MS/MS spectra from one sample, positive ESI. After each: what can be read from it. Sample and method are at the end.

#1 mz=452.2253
#1 452.225; 385 = C21H35NNaO8+ precursor
#2 320.180; 23
#3 299.204; 76
#4 298.201; 999 = C16H28NO4+
#5 166.159; 274 = C11H20N+
#6 123.117; 184 = C9H15+
#7 115.039; 25
#8 110.096; 42 = C7H12N+
#9 84.081; 430 = C5H10N+
#10 81.070; 22
-> Tentatively COC(=O)CCC(=O)OCCN1C(C)(C)CC(OC(=O)CCC(=O)OC)CC1(C)C (C21H35NO8, [M+Na]+). Confidence 0.52. tR 431 s.
Structure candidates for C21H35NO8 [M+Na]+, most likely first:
- COC(=O)CCC(=O)OCCN1C(C)(C)CC(OC(=O)CCC(=O)OC)CC1(C)C: 0.52
- none of these: 0.48

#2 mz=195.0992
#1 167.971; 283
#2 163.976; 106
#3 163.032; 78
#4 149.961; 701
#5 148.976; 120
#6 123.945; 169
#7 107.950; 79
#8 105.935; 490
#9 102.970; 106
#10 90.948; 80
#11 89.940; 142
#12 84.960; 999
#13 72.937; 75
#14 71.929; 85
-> Reads as inorganic or metal-containing ion. Confidence 0.80. tR 430 s.

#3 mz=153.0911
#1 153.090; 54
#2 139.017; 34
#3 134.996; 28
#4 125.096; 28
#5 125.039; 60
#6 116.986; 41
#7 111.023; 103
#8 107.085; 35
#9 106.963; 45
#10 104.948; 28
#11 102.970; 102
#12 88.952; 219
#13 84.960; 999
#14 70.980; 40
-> Ion formula C9H13O2+; adduct and structure open. Possibly formed in the source. Much of the strong signal is not assigned to this ion. tR 430 s.

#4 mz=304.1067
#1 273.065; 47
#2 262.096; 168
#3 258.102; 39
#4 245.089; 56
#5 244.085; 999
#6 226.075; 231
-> Precursor loses C2H2O to 262.096, C2H4O2 to 244.085. tR 430 s.

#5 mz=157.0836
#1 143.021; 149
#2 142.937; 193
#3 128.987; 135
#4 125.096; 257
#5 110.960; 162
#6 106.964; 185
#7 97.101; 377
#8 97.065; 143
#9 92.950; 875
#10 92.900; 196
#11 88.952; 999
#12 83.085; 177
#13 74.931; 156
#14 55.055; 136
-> Unassigned. tR 429 s.

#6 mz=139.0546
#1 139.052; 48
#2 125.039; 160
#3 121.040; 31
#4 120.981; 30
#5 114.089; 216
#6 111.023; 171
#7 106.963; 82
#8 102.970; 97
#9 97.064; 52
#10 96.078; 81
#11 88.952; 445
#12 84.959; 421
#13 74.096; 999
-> Precursor loses C2H4 to 111.023. tR 430 s.

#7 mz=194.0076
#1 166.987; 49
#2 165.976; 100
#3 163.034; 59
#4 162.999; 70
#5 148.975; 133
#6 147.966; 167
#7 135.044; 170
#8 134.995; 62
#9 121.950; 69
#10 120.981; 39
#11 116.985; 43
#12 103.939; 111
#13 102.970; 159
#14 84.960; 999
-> Reads as inorganic or metal-containing ion. Confidence 0.80. tR 431 s.

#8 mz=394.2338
#1 297.680; 21
#2 285.039; 20
#3 277.154; 267 = C15H21N2O3+
#4 250.165; 26
#5 249.219; 28
#6 249.160; 624 = C14H21N2O2+
#7 244.082; 27
#8 231.170; 81 = C11H23N2O3+
#9 136.100; 35
#10 136.076; 999 = C8H10NO+
#11 118.086; 35
#12 86.096; 293 = C5H12N+
#13 72.081; 32
-> [M+H]+ of C20H31N3O5; a weak lead is Tyr-Leu-Val, CC(C)CC(NC(=O)C(N)Cc1ccc(O)cc1)C(=O)NC(C(=O)O)C(C)C or something close to it. Likely class: Carboxylic acids and derivatives. Confidence 0.52. tR 429 s.
Structure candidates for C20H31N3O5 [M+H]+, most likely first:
- Tyr-Leu-Val, CC(C)CC(NC(=O)C(N)Cc1ccc(O)cc1)C(=O)NC(C(=O)O)C(C)C: 0.35
- Tyr-Ile-Val, CCC(C)C(NC(=O)C(N)Cc1ccc(O)cc1)C(=O)NC(C(=O)O)C(C)C: 0.05
- Tyr-Val-Leu, CC(C)CC(NC(=O)C(NC(=O)C(N)Cc1ccc(O)cc1)C(C)C)C(=O)O: 0.04
- none of these: 0.56

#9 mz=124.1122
#1 124.112; 999 = C8H14N+ precursor
#2 111.023; 317
#3 107.086; 170 = C8H11+
#4 97.102; 47 = C7H13+
#5 97.008; 57
#6 96.044; 18
#7 93.013; 37
#8 83.085; 29 = C6H11+
#9 82.065; 55 = C5H8N+
#10 81.070; 91 = C6H9+
#11 79.054; 185 = C6H7+
#12 67.055; 52 = C5H7+
#13 58.065; 23 = C3H8N+
#14 55.055; 53 = C4H7+
-> Ion formula C8H14N+; adduct and structure open. Possibly formed in the source. Confidence 0.98. tR 430 s.

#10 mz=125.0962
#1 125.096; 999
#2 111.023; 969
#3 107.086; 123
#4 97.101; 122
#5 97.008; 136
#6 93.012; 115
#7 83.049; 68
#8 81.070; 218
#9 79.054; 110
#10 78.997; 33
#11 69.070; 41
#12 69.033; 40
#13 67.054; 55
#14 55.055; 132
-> Ion formula C8H13O+; adduct and structure open. Possibly formed in the source. tR 430 s.

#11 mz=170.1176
#1 170.118; 362 = C9H16NO2+ precursor
#2 157.018; 999
#3 153.091; 133 = C9H13O2+
#4 142.123; 225 = C8H16NO+
#5 135.080; 245 = C9H11O+
#6 128.986; 128
#7 125.096; 513 = C8H13O+
#8 124.112; 243 = C8H14N+
#9 107.086; 421 = C8H11+
#10 97.101; 452 = C7H13+
#11 88.952; 248
#12 83.086; 283 = C6H11+
#13 79.054; 138 = C6H7+
#14 55.054; 121 = C4H7+
-> Ion formula probably C9H16NO2+. Possibly formed in the source. Confidence 0.55. tR 428 s.

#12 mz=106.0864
#1 106.086; 999 = C4H12NO2+ precursor
#2 92.058; 45
#3 91.054; 80
#4 88.990; 31
#5 88.076; 904 = C4H10NO+
#6 79.054; 323
#7 70.065; 536 = C4H8N+
#8 60.045; 74 = C2H6NO+
#9 56.965; 105
-> [M+H]+ of C4H11NO2; probably Diethanolamine, OCCNCCO or a near isomer. Likely class: Organonitrogen compounds. Confidence 0.73. tR 428 s.
Structure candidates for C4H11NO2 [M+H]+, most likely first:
- Diethanolamine, OCCNCCO: 0.42
- none of these: 0.58

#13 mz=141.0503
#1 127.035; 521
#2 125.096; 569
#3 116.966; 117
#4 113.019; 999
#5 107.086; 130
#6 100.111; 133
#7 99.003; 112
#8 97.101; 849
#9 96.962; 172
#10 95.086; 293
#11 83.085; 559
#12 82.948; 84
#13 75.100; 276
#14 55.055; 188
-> Precursor loses C2H4 to 113.019, C3H6 to 99.003. tR 428 s.

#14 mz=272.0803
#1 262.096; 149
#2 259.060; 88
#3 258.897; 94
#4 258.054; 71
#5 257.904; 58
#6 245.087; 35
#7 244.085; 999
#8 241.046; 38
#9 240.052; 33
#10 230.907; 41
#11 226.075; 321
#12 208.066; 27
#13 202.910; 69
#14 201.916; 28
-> Precursor loses CO to 244.085, CH2O2 to 226.075. tR 430 s.

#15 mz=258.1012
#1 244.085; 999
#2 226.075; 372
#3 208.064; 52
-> Tentative formulas, best first: C8H20NO6S+, score 0.09. Precursor loses CH4O to 226.075. tR 430 s.

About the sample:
Source given for the study: Mus musculus
Instrument: Q Exactive HF
Project: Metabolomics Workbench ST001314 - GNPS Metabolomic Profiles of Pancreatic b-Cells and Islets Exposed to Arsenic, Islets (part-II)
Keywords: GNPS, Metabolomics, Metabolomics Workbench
